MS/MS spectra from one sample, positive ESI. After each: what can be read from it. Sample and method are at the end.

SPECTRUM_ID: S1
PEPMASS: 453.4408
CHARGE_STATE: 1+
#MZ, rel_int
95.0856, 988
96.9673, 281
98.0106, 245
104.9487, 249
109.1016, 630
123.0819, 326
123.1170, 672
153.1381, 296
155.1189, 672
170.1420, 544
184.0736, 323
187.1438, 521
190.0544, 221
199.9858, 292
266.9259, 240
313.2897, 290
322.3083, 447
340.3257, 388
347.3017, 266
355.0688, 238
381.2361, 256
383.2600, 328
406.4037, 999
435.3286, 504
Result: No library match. Formula: undetermined. Low-mass fragments fit 155.1189 C8H15N2O+, 153.1381 C9H17N2+, 123.1170 C9H15+, 109.1016 C8H13+, 95.0856 C7H11+. Observed at 29.4 min.

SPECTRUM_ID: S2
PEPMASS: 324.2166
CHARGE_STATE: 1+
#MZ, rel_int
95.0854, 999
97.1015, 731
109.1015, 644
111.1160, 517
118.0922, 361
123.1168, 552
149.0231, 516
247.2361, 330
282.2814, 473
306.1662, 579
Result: Best ion formula, uncertain: C18H30NO4+. A better scan would help confirm this. Estimated probability 0.86. Observed at 29.4 min.
Assigned peaks: 149.0231 = C8H5O3+ (C10H25NO lost); 123.1168 = C9H15+; 111.1160 = C8H15+; 109.1015 = C8H13+; 97.1015 = C7H13+; 95.0854 = C7H11+

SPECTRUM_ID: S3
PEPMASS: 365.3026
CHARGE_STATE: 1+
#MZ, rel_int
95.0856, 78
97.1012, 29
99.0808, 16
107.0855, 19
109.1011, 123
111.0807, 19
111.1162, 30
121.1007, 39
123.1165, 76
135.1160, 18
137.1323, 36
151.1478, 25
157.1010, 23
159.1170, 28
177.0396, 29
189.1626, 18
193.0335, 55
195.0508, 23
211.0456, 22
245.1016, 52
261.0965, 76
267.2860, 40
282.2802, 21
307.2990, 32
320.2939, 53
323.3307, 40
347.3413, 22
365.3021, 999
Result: Best ion formula, uncertain: C23H41O3+. Estimated probability 0.54. Observed at 29.4 min.
Assigned peaks: 365.3021 = precursor; 307.2990 = C21H39O+ (C2H2O2 lost); 189.1626 = C14H21+ (C9H20O3 lost); 159.1170 = C12H15+; 157.1010 = C12H13+; 151.1478 = C11H19+; 137.1323 = C10H17+; 135.1160 = C10H15+; 123.1165 = C9H15+; 121.1007 = C9H13+; 111.1162 = C8H15+; 111.0807 = C7H11O+; 109.1011 = C8H13+; 107.0855 = C8H11+; 99.0808 = C6H11O+; 97.1012 = C7H13+; 95.0856 = C7H11+

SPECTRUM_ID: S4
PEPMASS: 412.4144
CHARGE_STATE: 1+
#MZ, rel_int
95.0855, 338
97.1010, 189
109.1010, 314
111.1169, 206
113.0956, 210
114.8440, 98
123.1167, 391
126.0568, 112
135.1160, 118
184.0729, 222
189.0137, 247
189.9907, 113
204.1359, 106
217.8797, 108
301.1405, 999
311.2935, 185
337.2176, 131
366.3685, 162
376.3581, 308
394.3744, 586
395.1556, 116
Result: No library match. Formula: undetermined. Low-mass fragments fit 123.1167 C9H15+, 111.1169 C8H15+, 109.1010 C8H13+, 97.1010 C7H13+, 95.0855 C7H11+. Observed at 29.4 min.

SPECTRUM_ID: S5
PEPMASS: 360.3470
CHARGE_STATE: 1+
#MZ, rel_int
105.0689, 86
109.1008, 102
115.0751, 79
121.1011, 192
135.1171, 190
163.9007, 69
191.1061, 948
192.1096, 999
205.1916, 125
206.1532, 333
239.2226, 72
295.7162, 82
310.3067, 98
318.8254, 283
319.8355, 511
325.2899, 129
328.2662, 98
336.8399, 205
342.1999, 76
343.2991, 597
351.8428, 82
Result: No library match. Formula: undetermined. Low-mass fragments fit 135.1171 C10H15+, 121.1011 C9H13+, 109.1008 C8H13+. Observed at 29.5 min.

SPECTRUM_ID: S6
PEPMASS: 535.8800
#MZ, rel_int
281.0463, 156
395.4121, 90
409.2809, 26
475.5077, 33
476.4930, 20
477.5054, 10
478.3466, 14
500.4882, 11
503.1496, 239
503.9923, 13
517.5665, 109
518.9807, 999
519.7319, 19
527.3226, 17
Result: Likely siloxane background ion. A better scan would help confirm this. Estimated probability 0.93. Observed at 29.7 min.

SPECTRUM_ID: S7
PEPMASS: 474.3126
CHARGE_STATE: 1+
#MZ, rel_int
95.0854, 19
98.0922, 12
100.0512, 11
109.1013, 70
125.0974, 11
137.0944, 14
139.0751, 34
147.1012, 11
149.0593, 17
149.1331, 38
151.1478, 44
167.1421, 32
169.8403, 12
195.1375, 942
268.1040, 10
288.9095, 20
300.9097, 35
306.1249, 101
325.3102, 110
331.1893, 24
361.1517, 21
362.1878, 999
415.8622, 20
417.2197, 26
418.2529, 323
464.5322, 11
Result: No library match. Tentative formulas, best first: C28H45NO3P+ 0.09. Neutral losses: C4H8 to 418.2529. Low-mass fragments fit 109.1013 C8H13+. Observed at 29.7 min.

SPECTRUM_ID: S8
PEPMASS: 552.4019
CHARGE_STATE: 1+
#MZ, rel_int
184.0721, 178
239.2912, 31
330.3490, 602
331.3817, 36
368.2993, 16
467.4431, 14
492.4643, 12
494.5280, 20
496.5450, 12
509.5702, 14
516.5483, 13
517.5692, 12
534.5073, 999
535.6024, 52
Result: Ion formula C28H59NO7P+; adduct and structure open. A better scan would help confirm this. Observed at 29.8 min.

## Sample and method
Organism: Mus musculus; MERS coronavirus
MS platform: LTQ Orbitrap Velos
Treatment: icMERS-CoV MA1 infection, 5x10^6 pfu
Time: day 4
Dose: 5x10^6 pfu
Strain: C57BL/6J-hDPP4
Method: lipidomics LC-MS/MS positive mode, LTQ Orbitrap Velos, HSS T3
Material: lung
Title: Mouse lung lipidome response to an icMERS coronavirus MM001
Accession: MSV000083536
